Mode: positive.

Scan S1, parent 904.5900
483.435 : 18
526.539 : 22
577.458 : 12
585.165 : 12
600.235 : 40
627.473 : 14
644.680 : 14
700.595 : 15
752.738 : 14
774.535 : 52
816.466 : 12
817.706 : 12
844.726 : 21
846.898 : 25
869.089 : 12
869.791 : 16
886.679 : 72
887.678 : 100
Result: Best ion formula, uncertain: C47H87NO13P+. Eluted at 16.9 min.

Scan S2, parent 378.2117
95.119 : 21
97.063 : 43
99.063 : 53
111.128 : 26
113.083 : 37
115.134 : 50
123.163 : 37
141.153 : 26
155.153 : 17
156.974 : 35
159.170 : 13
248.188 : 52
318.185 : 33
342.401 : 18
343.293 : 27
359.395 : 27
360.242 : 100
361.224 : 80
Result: Formula: undetermined. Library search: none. Eluted at 16.6 min.

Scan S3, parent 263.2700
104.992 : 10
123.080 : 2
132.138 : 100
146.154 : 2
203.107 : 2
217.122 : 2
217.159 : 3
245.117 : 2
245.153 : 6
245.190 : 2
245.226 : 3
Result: Best ion formula, uncertain: C14H35N2O2+. (p = 0.74). Eluted at 15.8 min.
Peak assignments: 132.138: C7H18NO+

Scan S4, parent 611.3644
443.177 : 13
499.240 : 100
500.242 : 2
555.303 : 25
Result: Best ion formula, uncertain: C40H52O3P+. Class: Benzene and substituted derivatives. (p = 0.66). Eluted at 16.5 min.
Structure candidates for C40H51O3P [M+H]+, most likely first: 0.10 CC(C)(C)c1ccc(OP(Oc2ccc(-c3ccccc3)cc2)Oc2ccc(C(C)(C)C)cc2C(C)(C)C)c(C(C)(C)C)c1 (in silico); 0.90 other
Peak assignments: 443.177: C28H28O3P+; 499.240: C32H36O3P+; 555.303: C36H44O3P+ (loss of C4H8)

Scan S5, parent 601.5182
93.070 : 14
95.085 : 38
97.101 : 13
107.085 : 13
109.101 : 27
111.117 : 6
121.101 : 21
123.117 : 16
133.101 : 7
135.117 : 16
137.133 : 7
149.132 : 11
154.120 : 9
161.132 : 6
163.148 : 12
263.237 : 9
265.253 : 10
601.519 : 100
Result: C39H69O4+; most likely C39H70O5 as [M+H-H2O]+. No structure assigned. (p = 0.82). Eluted at 15.8 min.
Peak assignments: 93.070: C7H9+; 95.085: C7H11+; 97.101: C7H13+; 107.085: C8H11+; 109.101: C8H13+; 111.117: C8H15+; 121.101: C9H13+; 123.117: C9H15+; 133.101: C10H13+; 135.117: C10H15+; 137.133: C10H17+; 149.132: C11H17+; 161.132: C12H17+; 163.148: C12H19+; 263.237: C18H31O+; 265.253: C18H33O+; 601.519: C39H69O4+ precursor

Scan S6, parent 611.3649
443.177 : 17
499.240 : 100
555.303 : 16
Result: Best ion formula, uncertain: C40H52O3P+. Class: Benzene and substituted derivatives. (p = 0.66). Eluted at 15.9 min.
Structure candidates for C40H51O3P [M+H]+, most likely first: 0.10 CC(C)(C)c1ccc(OP(Oc2ccc(-c3ccccc3)cc2)Oc2ccc(C(C)(C)C)cc2C(C)(C)C)c(C(C)(C)C)c1 (in silico); 0.90 other
Peak assignments: 443.177: C28H28O3P+; 499.240: C32H36O3P+; 555.303: C36H44O3P+ (loss of C4H8)

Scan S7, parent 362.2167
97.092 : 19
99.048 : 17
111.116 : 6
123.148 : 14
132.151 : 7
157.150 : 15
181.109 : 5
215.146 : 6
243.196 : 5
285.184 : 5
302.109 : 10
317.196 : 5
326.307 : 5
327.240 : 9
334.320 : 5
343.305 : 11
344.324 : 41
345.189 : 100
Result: Composition C17H32NO7+; not identified further. This scan alone may not settle the call. Eluted at 16.2 min.

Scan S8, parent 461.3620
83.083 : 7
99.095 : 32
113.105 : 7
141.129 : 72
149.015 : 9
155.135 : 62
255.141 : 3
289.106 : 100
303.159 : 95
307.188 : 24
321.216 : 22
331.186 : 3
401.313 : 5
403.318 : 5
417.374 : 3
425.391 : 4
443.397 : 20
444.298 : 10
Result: Best ion formula, uncertain: C29H49O4+. This scan alone may not settle the call. Some main peaks are unassigned, so the spectrum may be mixed. Eluted at 16.8 min.

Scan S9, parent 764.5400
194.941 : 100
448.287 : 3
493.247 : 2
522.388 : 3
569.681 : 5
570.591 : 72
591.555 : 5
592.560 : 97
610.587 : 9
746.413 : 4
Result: Best ion formula, uncertain: C40H79NO10P+. This scan alone may not settle the call. Eluted at 16.1 min.

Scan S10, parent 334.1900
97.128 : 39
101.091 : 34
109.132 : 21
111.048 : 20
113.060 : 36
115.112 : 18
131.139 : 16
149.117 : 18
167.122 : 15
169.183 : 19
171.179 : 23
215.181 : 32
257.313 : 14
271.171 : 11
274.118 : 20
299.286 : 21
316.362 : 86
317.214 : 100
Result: Small ions: 149.117 C7H17O3+, 115.112 C7H15O+, 113.060 C6H9O2+. Formula: undetermined. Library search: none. Eluted at 16.2 min.

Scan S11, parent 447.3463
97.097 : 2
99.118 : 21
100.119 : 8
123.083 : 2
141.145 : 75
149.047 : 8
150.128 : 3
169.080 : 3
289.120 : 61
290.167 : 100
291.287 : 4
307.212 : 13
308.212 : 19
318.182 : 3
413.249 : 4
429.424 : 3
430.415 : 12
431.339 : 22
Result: Best ion formula, uncertain: C28H47O4+. This scan alone may not settle the call. Some main peaks are unassigned, so the spectrum may be mixed. Eluted at 16.0 min.

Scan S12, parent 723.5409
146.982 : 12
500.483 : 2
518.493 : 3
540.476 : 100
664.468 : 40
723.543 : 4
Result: Tentatively the lipid SM 34:2;O2 (C39H77N2O6P, [M+Na]+). (p = 0.55). Eluted at 16.5 min.
Peak assignments: 146.982: C2H5NaO4P+; 664.468: C36H68NNaO6P+ (loss of C3H9N); 723.543: C39H77N2NaO6P+ precursor

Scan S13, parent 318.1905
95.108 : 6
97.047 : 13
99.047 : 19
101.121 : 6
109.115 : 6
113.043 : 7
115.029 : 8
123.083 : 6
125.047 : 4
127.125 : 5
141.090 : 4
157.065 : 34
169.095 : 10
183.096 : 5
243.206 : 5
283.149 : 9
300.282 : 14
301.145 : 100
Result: Composition C15H28NO6+; not identified further. This scan alone may not settle the call. Some main peaks are unassigned, so the spectrum may be mixed. Eluted at 15.8 min.

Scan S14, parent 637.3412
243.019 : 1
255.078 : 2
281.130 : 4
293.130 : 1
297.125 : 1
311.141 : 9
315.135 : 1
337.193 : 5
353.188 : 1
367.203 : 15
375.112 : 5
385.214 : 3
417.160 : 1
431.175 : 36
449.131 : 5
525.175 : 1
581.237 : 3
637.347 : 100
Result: Candidate ion formulas, none certain: C34H55O7P2+ (86% of fragment height). The first would be C34H54O7P2 as [M+H]+. If C34H55O7P2+: assigned ions: 431.175 C20H33O6P2+, 375.112 C16H25O6P2+, 367.203 C20H32O4P+, 353.188 C19H30O4P+, 337.193 C19H30O3P+, 311.141 C16H24O4P+, 281.130 C15H22O3P+, 255.078 C12H16O4P+. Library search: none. Eluted at 15.7 min.

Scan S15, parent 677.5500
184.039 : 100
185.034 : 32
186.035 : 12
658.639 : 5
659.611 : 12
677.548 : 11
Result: Best ion formula, uncertain: C37H76N2O6P+. The selected precursor is its M+2 isotope peak. Eluted at 15.9 min.

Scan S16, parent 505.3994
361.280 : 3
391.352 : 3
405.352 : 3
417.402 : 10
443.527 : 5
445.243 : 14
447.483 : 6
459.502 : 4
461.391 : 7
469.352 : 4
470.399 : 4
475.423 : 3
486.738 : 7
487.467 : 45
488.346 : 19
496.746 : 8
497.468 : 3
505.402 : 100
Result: Best ion formula, uncertain: C30H53N2O4+. This scan alone may not settle the call. Eluted at 16.2 min.

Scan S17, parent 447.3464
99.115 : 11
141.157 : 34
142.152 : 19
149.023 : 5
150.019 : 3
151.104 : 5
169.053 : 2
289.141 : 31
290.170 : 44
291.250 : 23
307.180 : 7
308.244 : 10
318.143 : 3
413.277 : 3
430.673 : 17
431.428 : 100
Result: Best ion formula, uncertain: C28H47O4+. Some main peaks are unassigned, so the spectrum may be mixed. Eluted at 16.4 min.

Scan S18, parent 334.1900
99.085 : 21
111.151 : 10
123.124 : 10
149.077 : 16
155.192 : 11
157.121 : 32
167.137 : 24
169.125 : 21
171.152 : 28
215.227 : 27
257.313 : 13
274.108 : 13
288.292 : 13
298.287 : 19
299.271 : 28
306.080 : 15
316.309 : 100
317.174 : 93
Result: Formula: undetermined. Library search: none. Eluted at 16.6 min.

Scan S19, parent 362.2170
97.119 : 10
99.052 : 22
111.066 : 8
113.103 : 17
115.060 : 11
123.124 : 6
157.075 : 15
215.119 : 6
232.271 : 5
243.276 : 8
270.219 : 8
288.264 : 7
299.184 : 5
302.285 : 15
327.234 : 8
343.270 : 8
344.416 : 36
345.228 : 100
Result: Best ion formula, uncertain: C17H32NO7+. This scan alone may not settle the call. Eluted at 17.0 min.

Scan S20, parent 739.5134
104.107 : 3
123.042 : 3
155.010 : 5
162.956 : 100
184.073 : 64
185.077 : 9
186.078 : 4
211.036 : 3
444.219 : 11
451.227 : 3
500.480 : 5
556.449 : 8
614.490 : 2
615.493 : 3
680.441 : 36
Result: Likely the lipid SM 34:2;O2 (C39H77N2O6P, [M+K]+). (p = 0.78). Eluted at 16.4 min.
Peak assignments: 162.956: C2H5KO4P+; 680.441: C36H68KNO6P+ (loss of C3H9N)

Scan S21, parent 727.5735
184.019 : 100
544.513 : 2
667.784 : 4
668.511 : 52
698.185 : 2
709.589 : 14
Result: C41H80N2O6P+; most likely C41H79N2O6P as [M+H]+. No structure assigned. This scan alone may not settle the call. (p = 0.79). Eluted at 17.2 min.
Peak assignments: 668.511: C39H73O6P+•

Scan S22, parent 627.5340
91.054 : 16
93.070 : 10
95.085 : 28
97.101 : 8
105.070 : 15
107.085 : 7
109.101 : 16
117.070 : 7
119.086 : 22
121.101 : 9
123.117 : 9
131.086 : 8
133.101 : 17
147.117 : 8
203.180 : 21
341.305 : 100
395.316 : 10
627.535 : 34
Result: Best ion formula, uncertain: C41H71O4+. Eluted at 16.9 min.
Peak assignments: 91.054: C7H7+; 93.070: C7H9+; 95.085: C7H11+; 97.101: C7H13+; 105.070: C8H9+; 107.085: C8H11+; 109.101: C8H13+; 117.070: C9H9+; 119.086: C9H11+; 121.101: C9H13+; 123.117: C9H15+; 131.086: C10H11+; 133.101: C10H13+; 147.117: C11H15+; 203.180: C15H23+; 341.305: C21H41O3+; 395.316: C24H43O4+; 627.535: C41H71O4+ precursor

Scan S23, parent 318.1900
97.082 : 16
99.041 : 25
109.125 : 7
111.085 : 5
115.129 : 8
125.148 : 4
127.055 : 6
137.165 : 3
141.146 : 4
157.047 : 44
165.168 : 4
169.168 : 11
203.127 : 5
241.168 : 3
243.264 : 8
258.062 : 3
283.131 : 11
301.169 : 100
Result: Composition C15H28NO6+; not identified further. This scan alone may not settle the call. Some main peaks are unassigned, so the spectrum may be mixed. Eluted at 16.3 min.

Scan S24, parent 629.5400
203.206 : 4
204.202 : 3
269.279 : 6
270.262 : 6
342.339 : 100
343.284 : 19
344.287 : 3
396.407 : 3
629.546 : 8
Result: Best ion formula, uncertain: C41H71O4+. The selected precursor is its M+2 isotope peak. Eluted at 17.0 min.

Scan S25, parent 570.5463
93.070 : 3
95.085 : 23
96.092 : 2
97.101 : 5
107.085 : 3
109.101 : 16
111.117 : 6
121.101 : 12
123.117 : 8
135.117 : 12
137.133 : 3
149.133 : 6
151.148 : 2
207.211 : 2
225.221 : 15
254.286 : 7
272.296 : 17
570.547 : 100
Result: Small ions: 151.148 C11H19+, 149.133 C11H17+, 137.133 C10H17+, 135.117 C10H15+, 123.117 C9H15+, 121.101 C9H13+, 111.117 C8H15+, 109.101 C8H13+, 107.085 C8H11+, 97.101 C7H13+, 95.085 C7H11+, 93.070 C7H9+. Formula: undetermined. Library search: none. Eluted at 16.0 min.

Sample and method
Sample origin: Homo sapiens
Mass spectrometer: LTQ Velos ETD
Clinical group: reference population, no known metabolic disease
Method: LC-MS/MS lipidomics positive mode
Material: blood plasma
Title: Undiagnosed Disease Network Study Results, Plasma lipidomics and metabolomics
